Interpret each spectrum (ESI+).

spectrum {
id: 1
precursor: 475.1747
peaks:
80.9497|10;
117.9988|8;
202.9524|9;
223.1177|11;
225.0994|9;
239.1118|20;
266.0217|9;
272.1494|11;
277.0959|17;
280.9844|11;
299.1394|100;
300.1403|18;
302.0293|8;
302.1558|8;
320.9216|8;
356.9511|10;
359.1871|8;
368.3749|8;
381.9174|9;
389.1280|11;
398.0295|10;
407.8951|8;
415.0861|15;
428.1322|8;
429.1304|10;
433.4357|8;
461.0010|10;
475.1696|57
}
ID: Losses from the precursor: C2H6O to 429.1304. RT = 3.5 min

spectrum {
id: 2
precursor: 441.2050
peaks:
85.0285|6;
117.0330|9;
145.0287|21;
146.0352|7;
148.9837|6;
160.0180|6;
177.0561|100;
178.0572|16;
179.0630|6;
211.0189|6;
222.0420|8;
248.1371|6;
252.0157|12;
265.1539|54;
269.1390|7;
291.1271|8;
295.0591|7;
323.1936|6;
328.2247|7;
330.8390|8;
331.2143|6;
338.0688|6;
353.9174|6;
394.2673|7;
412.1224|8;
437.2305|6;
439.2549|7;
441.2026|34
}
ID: [M+H]+ of C24H28N2O6; probably Diferuloyl putrescine, COc1cc(C=CC(=O)NCCCCNC(=O)C=Cc2ccc(O)c(OC)c2)ccc1O or a near isomer. Likely class: Cinnamic acids and derivatives. Confidence 0.74. RT = 3.5 min.
Peak formulas, by exact mass: 85.0285: C4H5O2+; 117.0330: C8H5O+; 145.0287: C9H5O2+; 148.9837: C2HN2O6+; 177.0561: C10H9O3+; 265.1539: C14H21N2O3+ (loss of C10H8O3); 269.1390: C14H21O5+ (loss of C10H8N2O); 295.0591: C17H11O5+ (loss of C7H18N2O); 441.2026: C24H29N2O6+ precursor
Chance of each structure for C24H28N2O6 [M+H]+: Diferuloyl putrescine, COc1cc(C=CC(=O)NCCCCNC(=O)C=Cc2ccc(O)c(OC)c2)ccc1O, p=45%; COc1ccc(C=CC(=O)NCCCCNC(=O)C=Cc2ccc(OC)c(O)c2)cc1O, p=7%; none of these, p=48%

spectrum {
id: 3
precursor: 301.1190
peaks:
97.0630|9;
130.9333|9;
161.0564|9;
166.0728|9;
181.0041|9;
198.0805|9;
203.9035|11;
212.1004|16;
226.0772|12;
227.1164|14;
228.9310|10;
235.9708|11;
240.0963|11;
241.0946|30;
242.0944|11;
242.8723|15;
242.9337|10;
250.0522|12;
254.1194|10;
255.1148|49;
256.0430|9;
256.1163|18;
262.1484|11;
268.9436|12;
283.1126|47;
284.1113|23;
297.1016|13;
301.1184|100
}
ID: Ion C16H17N2O4+, likely [M+H]+ of C16H16N2O4; structure open. RT = 3.6 min

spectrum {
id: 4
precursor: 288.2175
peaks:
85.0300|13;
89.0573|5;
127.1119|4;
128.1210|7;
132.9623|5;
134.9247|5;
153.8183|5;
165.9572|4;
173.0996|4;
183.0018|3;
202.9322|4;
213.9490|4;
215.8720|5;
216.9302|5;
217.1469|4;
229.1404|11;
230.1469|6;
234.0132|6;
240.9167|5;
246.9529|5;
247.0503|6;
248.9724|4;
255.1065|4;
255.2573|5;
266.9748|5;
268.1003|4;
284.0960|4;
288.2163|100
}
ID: Ion formula probably C15H30NO4+. RT = 3.6 min

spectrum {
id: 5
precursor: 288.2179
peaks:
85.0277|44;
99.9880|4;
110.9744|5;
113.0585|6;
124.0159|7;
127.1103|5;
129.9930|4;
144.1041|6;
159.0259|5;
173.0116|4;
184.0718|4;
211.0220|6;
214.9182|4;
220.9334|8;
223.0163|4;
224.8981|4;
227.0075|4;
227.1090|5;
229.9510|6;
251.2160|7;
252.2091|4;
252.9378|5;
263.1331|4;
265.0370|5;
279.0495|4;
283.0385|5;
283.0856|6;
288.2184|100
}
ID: Ion formula probably C15H30NO4+. RT = 3.6 min

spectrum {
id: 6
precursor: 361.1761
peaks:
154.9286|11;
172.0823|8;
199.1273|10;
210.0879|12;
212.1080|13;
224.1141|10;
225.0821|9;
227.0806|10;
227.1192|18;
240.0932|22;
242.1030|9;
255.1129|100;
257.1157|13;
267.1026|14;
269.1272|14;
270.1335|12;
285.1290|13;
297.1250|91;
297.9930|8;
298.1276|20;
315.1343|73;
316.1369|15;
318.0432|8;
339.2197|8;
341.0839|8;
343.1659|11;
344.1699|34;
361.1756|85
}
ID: Ion formula probably C19H25N2O5+. Confidence 0.62. RT = 3.7 min.
Peak formulas, by exact mass: 212.1080: C14H14NO+ (loss of C5H11NO4); 227.0806: C13H11N2O2+ (loss of C6H14O3); 227.1192: C14H15N2O+ (loss of C5H10O4); 242.1030: C11H16NO5+ (loss of C8H9N); 255.1129: C15H15N2O2+ (loss of C4H10O3); 267.1026: C17H15O3+ (loss of C2H10N2O2); 269.1272: C16H17N2O2+ (loss of C3H8O3); 270.1335: C13H20NO5+ (loss of C6H5N); 297.1250: C17H17N2O3+ (loss of C2H8O2); 315.1343: C17H19N2O4+ (loss of C2H6O); 343.1659: C19H23N2O4+ (loss of H2O); 361.1756: C19H25N2O5+ precursor
Chance of each structure for C19H24N2O5 [M+H]+: CCOC(=O)C(=NO)C1=NC2(CCCC2)Cc2cc(OC)c(OC)cc21, p=39%; CCOC(=O)c1cnc2c(OC)cccc2c1NCCCCCC(=O)O, p=7%; none of these, p=54%

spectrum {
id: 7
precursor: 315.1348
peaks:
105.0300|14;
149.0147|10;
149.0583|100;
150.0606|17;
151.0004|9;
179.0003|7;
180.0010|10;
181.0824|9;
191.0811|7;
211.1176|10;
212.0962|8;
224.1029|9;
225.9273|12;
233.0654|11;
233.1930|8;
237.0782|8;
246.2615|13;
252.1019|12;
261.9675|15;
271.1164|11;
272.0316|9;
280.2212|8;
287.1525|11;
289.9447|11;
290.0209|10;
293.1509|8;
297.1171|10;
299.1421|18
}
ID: Ion formula probably C17H19N2O4+. RT = 3.7 min

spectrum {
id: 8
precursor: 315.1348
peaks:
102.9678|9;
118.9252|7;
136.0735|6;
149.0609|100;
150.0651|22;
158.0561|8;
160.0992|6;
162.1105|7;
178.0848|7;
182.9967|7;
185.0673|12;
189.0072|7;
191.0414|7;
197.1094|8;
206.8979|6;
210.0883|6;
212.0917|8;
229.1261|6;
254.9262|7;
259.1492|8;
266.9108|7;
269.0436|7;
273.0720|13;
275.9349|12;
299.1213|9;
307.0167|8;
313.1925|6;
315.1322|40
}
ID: Ion C17H19N2O4+, likely [M+H]+ of C17H18N2O4; structure open. Confidence 0.80. RT = 3.8 min.
Peak formulas, by exact mass: 149.0609: C9H9O2+ (loss of C8H10N2O2); 212.0917: C10H14NO4+ (loss of C7H5N); 315.1322: C17H19N2O4+ precursor

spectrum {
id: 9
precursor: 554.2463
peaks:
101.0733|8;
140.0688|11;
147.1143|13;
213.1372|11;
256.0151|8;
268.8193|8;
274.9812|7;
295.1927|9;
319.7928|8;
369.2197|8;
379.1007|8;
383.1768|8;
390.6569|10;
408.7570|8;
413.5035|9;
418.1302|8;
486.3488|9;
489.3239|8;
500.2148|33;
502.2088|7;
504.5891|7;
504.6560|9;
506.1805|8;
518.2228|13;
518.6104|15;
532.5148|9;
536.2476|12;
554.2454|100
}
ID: Losses from the precursor: 2 H2O to 518.2228, 3 H2O to 500.2148. RT = 3.8 min

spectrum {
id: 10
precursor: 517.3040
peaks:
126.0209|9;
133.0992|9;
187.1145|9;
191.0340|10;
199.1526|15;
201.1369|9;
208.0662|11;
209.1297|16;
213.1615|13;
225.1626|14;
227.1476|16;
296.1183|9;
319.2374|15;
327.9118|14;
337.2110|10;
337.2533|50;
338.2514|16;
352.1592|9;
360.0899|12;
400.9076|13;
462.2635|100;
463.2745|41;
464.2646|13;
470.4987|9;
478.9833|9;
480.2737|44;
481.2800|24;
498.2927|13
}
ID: Losses from the precursor: 2 H2O to 481.2800, 3 H2O to 463.2745. Tentative formulas, best first: C25H46N2O7P+ 0.10. RT = 3.8 min

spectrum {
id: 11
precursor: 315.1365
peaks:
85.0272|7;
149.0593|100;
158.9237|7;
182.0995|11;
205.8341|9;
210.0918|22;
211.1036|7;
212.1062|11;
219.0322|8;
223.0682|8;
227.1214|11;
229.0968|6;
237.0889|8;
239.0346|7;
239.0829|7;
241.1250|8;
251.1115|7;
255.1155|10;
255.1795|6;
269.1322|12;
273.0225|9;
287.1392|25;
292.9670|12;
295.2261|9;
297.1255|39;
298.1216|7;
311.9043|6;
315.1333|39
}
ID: Ion C17H19N2O4+, likely [M+H]+ of C17H18N2O4; structure open. This scan alone may not settle the call. Confidence 0.74. RT = 3.8 min.
Peak formulas, by exact mass: 85.0272: C4H5O2+; 149.0593: C9H9O2+ (loss of C8H10N2O2); 210.0918: C14H12NO+ (loss of C3H7NO3); 212.1062: C14H14NO+ (loss of C3H5NO3); 229.0968: C13H13N2O2+ (loss of C4H6O2); 237.0889: C11H13N2O4+ (loss of C6H6); 239.0829: C14H11N2O2+ (loss of C3H8O2); 287.1392: C16H19N2O3+ (loss of CO); 297.1255: C17H17N2O3+ (loss of H2O); 315.1333: C17H19N2O4+ precursor
Chance of each structure: C=CC1=C(C)C(=O)NC1=Cc1[nH]c(C=O)c(CCC(=O)O)c1C as [M+H]+, p=25%; C=CC1=C(C)C(=Cc2[nH]c(C=O)c(CCC(=O)O)c2C)NC1=O as [M+H]+, p=12%; CCC1=C(C)C(=O)NC1=Cc1[nH]c(C(=O)O)c(CCC(=O)O)c1C as [M+H-H2O]+, p=3%; none of these, p=60%

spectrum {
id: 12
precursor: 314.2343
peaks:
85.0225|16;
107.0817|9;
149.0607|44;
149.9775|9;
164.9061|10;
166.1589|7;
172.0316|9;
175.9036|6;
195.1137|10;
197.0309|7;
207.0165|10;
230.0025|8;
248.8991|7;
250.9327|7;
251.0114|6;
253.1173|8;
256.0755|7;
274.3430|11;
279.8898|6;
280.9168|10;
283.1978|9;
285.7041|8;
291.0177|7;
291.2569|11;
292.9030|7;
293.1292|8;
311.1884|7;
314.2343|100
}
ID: Ion formula probably C17H32NO4+. This scan alone may not settle the call. RT = 4.0 min

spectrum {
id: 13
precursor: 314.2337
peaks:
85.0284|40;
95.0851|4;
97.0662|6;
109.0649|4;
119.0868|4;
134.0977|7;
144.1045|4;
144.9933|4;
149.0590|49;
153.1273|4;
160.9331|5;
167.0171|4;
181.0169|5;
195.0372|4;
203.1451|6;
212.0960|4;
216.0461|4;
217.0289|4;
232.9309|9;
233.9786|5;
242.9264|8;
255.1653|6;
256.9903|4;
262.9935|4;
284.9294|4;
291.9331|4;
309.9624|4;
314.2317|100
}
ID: Ion formula probably C17H32NO4+. Likely class: Fatty Acyls. Confidence 0.62. RT = 4.0 min.
Peak formulas, by exact mass: 85.0284: C4H5O2+; 95.0851: C7H11+; 109.0649: C7H9O+; 119.0868: C9H11+ (loss of C8H21NO4); 134.0977: C9H12N+ (loss of C8H20O4); 149.0590: C9H9O2+ (loss of C8H23NO2); 153.1273: C10H17O+ (loss of C7H15NO3); 314.2317: C17H32NO4+ precursor

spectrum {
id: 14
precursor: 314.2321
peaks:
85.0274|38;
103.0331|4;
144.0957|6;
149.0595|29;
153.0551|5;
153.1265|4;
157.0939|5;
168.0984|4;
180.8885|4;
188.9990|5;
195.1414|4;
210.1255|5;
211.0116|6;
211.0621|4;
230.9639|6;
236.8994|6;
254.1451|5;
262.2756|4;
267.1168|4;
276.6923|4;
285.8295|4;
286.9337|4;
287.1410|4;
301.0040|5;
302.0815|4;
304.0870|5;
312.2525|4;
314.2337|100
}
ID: Composition C17H32NO4+; not identified further. This scan alone may not settle the call. RT = 4.0 min

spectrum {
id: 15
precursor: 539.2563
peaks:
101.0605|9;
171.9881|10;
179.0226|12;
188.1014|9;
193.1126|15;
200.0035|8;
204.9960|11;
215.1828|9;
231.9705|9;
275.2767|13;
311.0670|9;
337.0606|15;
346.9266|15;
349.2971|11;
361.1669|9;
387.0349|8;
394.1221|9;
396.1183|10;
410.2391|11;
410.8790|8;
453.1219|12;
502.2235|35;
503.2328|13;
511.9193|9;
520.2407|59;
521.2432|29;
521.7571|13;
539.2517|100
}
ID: Losses from the precursor: 2 H2O to 503.2328. Fragments with one fitting formula: 101.0605 C5H9O2+. RT = 4.1 min

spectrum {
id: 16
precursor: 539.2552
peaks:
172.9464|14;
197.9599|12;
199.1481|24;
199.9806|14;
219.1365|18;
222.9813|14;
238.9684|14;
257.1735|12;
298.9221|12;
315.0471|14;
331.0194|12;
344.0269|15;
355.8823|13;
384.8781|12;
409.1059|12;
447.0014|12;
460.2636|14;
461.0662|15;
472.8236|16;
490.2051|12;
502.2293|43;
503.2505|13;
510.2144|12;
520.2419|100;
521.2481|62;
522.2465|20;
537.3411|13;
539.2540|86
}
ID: Tentative formulas, best first: C21H39N4O12+ 0.21. RT = 4.2 min

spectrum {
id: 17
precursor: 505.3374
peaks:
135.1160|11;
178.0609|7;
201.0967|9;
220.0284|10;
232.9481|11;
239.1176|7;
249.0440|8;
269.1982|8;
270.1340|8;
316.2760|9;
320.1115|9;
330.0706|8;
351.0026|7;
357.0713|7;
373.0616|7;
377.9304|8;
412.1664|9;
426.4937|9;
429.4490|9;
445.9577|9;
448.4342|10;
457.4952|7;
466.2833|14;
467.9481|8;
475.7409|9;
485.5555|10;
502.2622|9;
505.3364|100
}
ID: Ion formula probably C24H50NaO9+. Another ion of the same compound would help confirm this. RT = 4.2 min

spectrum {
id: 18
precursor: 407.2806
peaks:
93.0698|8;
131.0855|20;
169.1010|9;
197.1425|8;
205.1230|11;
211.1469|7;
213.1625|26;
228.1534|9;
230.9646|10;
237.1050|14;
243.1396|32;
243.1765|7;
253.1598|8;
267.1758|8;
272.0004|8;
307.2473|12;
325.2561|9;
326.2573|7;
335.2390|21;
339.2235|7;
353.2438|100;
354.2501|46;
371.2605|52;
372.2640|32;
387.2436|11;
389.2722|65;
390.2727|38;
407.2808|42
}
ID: Composition C24H39O5+; not identified further. This scan alone may not settle the call. RT = 4.2 min

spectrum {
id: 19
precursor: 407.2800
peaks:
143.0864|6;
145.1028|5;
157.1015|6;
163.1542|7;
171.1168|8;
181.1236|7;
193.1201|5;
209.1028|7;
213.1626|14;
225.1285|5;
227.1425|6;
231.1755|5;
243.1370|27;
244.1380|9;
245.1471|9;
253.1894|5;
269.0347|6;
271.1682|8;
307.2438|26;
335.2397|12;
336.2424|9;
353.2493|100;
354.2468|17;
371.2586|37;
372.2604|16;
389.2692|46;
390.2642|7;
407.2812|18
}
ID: [M+H]+ of C24H38O5; best candidate, uncertain: 3-alpha-7-beta-12-keto, CC(CCC(=O)O)C1CCC2C3C(O)CC4CC(O)CCC4(C)C3CC(=O)C12C. Likely class: Steroids and steroid derivatives. Confidence 0.55. RT = 4.3 min.
Peak formulas, by exact mass: 143.0864: C11H11+; 157.1015: C12H13+; 171.1168: C13H15+; 181.1236: C11H17O2+; 213.1626: C16H21+ (loss of C8H18O5); 231.1755: C16H23O+ (loss of C8H16O4); 307.2438: C23H31+ (loss of CH8O5); 335.2397: C24H31O+ (loss of H8O4); 353.2493: C24H33O2+ (loss of 3 H2O); 371.2586: C24H35O3+ (loss of 2 H2O); 389.2692: C24H37O4+ (loss of H2O); 407.2812: C24H39O5+ precursor
Chance of each structure for C24H38O5 [M+H]+: 3-alpha-7-beta-12-keto, CC(CCC(=O)O)C1CCC2C3C(O)CC4CC(O)CCC4(C)C3CC(=O)C12C, p=55%; 3alpha,12beta-Dihydroxy-11-oxo-5beta-cholan-24-oic Acid, CC(CCC(=O)O)C1CCC2C3CCC4CC(O)CCC4(C)C3C(=O)C(O)C12C, p=5%; CC(CCC(=O)O)C1CC(=O)C2C3CCC4CC(O)CCC4(C)C3CC(O)C12C, p=4%; none of these, p=36%

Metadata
Sample origin: Homo sapiens
MS platform: impact
Time: day 12
Material: feces
Clinical group: healthy
Method: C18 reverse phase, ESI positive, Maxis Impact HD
Extract: ethanol-water (9:1)
Data set: Malawi Legume Study
Keywords: Stool, metabolomics
